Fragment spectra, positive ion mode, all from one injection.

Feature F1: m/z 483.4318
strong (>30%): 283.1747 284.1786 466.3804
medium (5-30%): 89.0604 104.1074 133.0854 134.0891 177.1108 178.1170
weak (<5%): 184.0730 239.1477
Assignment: Small ions: 104.1074 C5H14NO+, 89.0604 C4H9O2+. Commonly read as 89.0604 (polyethylene glycol unit), though other structures fit. Retention time: 2.0 min.

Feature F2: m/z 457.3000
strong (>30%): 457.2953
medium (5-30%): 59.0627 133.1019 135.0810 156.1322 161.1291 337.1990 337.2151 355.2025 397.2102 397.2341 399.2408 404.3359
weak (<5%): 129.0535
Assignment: Small ions: 133.1019 C10H13+. Retention time: 1.2 min.

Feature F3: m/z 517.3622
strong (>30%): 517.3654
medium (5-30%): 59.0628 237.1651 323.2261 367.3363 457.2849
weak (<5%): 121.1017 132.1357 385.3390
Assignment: Ion formula C30H49N2O5+; adduct and structure open. Another ion of the same compound would help confirm this. Retention time: 3.3 min.
Peak formulas, by exact mass: 121.1017: C9H13+; 237.1651: C18H21+; 323.2261: C22H29NO+•; 367.3363: C27H43+ (C3H6N2O5 lost); 457.2849: C27H39NO5+•; 517.3654: C30H49N2O5+ (precursor)

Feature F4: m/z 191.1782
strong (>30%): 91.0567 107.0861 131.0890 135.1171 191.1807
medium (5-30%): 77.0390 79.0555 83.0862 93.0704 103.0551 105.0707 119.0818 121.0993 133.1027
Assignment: Ion formula C14H23+; adduct and structure open. This scan alone may not settle the call. Retention time: 0.8 min.
Peak formulas, by exact mass: 77.0390: C6H5+ (C8H18 lost); 79.0555: C6H7+ (C8H16 lost); 83.0862: C6H11+ (C8H12 lost); 93.0704: C7H9+ (C7H14 lost); 105.0707: C8H9+ (C6H14 lost); 107.0861: C8H11+ (C6H12 lost); 135.1171: C10H15+ (C4H8 lost); 191.1807: C14H23+ (precursor)

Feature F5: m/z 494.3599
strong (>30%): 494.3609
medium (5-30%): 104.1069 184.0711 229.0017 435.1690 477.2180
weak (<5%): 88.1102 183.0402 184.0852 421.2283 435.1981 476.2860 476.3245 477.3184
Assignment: Ion formula probably C25H53NO6P+. Retention time: 1.8 min.

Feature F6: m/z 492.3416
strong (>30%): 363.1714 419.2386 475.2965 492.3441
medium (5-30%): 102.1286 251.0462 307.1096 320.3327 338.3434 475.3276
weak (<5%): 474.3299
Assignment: Ion formula C25H51NO6P+; adduct and structure open. Retention time: 3.1 min.

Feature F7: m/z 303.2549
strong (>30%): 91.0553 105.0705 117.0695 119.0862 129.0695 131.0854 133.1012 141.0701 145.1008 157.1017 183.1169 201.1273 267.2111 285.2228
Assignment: Small ions: 91.0553 C7H7+. Commonly read as 91.0553 (benzyl or tropylium), though other structures fit. Retention time: 0.8 min.

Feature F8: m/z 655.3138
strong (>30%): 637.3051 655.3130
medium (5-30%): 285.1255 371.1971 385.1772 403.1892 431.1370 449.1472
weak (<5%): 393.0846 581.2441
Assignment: Losses from the precursor: H2O to 637.3051. Tentative formulas, best first: C40H44N2NaO5+ 0.85. The first would be C40H44N2O5 as [M+Na]+. If C40H44N2NaO5+: assigned ions: 637.3051 C40H42N2NaO4+, 581.2441 C36H34N2NaO4+, 449.1472 C26H22N2NaO4+, 393.0846 C22H14N2NaO4+. Retention time: 2.3 min.

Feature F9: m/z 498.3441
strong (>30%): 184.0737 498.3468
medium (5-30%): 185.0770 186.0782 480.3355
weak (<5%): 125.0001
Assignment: Ion formula probably C24H51NO7P+. What was isolated is the M+2 isotope of that ion. Retention time: 1.5 min.

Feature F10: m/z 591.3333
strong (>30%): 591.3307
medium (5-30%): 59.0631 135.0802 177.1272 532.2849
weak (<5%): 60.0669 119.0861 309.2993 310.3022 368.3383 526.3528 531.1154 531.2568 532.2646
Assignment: Losses from the precursor: C3H9N to 532.2646. Small ions: 119.0861 C9H11+. Retention time: 2.8 min.

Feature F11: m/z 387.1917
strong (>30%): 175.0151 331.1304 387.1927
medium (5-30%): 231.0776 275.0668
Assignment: Losses from the precursor: C4H8 to 331.1304. Tentative formulas, best first: C21H27N2O5+ 0.22. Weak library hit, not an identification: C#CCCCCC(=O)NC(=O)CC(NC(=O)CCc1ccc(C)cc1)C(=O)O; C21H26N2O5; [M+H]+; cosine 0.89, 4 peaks. Retention time: 0.7 min.

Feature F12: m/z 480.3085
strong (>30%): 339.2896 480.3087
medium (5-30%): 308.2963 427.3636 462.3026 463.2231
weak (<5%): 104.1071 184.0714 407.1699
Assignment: Ion formula C23H47NO7P+; adduct and structure open. Likely class: Glycerophospholipids. This scan alone may not settle the call. Retention time: 1.8 min.
Peak formulas, by exact mass: 104.1071: C5H14NO+; 308.2963: C20H38NO+ (C3H9O6P lost); 339.2896: C21H39O3+ (C2H8NO4P lost); 480.3087: C23H47NO7P+ (precursor)

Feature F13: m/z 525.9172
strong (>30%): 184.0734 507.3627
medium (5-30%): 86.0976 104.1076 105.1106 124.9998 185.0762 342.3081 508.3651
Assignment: Small ions: 104.1076 C5H14NO+, 86.0976 C5H12N+. Commonly read as 104.1076 (choline), though other structures fit. Retention time: 2.5 min.

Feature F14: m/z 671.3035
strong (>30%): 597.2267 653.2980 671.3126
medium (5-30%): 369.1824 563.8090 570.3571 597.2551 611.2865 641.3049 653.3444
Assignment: Losses from the precursor: H2O to 653.2980, C2H4O2 to 611.2865. Retention time: 1.2 min.

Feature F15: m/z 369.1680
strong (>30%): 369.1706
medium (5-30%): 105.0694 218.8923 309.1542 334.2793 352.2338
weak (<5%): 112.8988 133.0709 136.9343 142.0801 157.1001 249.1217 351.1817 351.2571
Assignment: Ion formula C22H25O5+; adduct and structure open. This scan alone may not settle the call. Retention time: 0.5 min.

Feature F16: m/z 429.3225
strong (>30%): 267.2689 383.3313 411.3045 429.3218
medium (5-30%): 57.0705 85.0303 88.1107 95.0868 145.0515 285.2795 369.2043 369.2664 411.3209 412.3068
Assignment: Ion formula probably C24H45O6+. This scan alone may not settle the call. Retention time: 3.0 min.

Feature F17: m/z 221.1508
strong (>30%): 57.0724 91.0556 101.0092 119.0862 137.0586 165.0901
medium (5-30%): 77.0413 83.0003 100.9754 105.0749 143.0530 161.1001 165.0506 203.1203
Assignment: Losses from the precursor: C4H8 to 165.0901. Retention time: 0.9 min.

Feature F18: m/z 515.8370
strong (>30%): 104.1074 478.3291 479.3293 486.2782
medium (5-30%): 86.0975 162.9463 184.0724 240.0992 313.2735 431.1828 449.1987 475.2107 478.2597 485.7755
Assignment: Small ions: 104.1074 C5H14NO+, 86.0975 C5H12N+. Commonly read as 104.1074 (choline), though other structures fit. Retention time: 1.7 min.

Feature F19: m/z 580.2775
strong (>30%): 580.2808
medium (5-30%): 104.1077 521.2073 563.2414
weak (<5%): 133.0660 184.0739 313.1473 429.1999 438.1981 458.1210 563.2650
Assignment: A weak lead: LPC 20:5, C28H48NO7P, [M+K]+. Another ion of the same compound would help confirm this. Retention time: 1.1 min.
Peak formulas, by exact mass: 104.1077: C5H14NO+; 133.0660: C9H9O+; 521.2073: C25H39KO7P+ (C3H9N lost); 580.2808: C28H48KNO7P+ (precursor)

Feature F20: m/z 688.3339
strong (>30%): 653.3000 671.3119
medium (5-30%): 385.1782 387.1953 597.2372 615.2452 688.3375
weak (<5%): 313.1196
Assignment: Losses from the precursor: NH3 to 671.3119, H2O + NH3 to 653.3000. Retention time: 1.3 min.

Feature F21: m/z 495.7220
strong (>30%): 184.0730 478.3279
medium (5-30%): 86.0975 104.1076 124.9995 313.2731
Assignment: Small ions: 104.1076 C5H14NO+, 86.0975 C5H12N+. Commonly read as 104.1076 (choline), though other structures fit. Retention time: 1.6 min.

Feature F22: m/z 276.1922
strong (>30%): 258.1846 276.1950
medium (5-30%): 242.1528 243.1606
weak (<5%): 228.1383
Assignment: Tentative formulas, best first: C15H27NNaO2+ 0.19. Retention time: 1.2 min.

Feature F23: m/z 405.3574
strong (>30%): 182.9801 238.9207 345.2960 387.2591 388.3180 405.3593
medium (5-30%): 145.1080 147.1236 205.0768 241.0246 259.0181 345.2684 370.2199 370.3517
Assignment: Small ions: 147.1236 C5H15N4O+, 145.1080 C5H13N4O+. Retention time: 2.9 min.

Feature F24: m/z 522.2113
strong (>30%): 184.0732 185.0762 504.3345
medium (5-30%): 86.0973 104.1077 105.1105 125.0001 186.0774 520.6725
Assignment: Small ions: 104.1077 C5H14NO+, 86.0973 C5H12N+. Commonly read as 104.1077 (choline), though other structures fit. Retention time: 1.4 min.

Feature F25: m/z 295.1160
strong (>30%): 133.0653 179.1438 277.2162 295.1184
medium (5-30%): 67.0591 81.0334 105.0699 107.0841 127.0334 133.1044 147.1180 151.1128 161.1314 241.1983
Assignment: Losses from the precursor: C6H10O5 to 133.0653. Small ions: 151.1128 C10H15O+, 105.0699 C8H9+. Retention time: 0.7 min.

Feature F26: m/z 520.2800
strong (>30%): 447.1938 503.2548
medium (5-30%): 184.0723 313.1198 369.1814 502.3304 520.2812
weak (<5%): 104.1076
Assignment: Losses from the precursor: NH3 to 503.2548. Tentative formulas, best first: C30H38N3O5+ 0.70; C25H43N3NaO5S+ 0.15. If C30H38N3O5+: fragment formulas: 503.2548 C30H35N2O5+, 447.1938 C26H27N2O5+, 369.1814 C21H25N2O4+, 313.1198 C17H17N2O4+, 184.0723 C7H10N3O3+, 104.1076 C5H14NO+. Retention time: 2.1 min.

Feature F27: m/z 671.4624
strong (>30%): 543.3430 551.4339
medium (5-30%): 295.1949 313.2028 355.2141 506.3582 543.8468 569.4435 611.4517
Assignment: Tentative formulas, best first: C39H63N2O7+ 0.31. Retention time: 2.3 min.

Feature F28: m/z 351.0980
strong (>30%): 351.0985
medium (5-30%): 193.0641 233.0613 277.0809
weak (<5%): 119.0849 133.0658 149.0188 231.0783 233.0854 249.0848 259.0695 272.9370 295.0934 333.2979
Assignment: Ion formula probably C19H20KO4+. Another ion of the same compound would help confirm this. Retention time: 1.1 min.

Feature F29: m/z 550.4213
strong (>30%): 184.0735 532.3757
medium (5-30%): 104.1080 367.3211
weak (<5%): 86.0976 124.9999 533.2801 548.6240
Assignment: A weak lead: LPC O-21:1, C29H60NO6P, [M+H]+. Retention time: 2.6 min.
Peak formulas, by exact mass: 86.0976: C5H12N+; 104.1080: C5H14NO+; 124.9999: C2H6O4P+; 184.0735: C5H15NO4P+; 367.3211: C23H43O3+ (C6H18NO3P lost)

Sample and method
Organism: Rattus norvegicus
Study design: Plasma metabolomics of high and low capacity running rats fed ad libitum or calorie restricted (40%) for one year. Animals were sampled fed or fasted. The aim is to link caloric restriction effects to intrinsic oxidative capacity.
Time: 52 weeks of diet
Feeding state: Fed
Treatment: caloric restriction 40%
Genotype: low capacity runner
Method: reversed phase LC-QTOF
Material: plasma
Dataset: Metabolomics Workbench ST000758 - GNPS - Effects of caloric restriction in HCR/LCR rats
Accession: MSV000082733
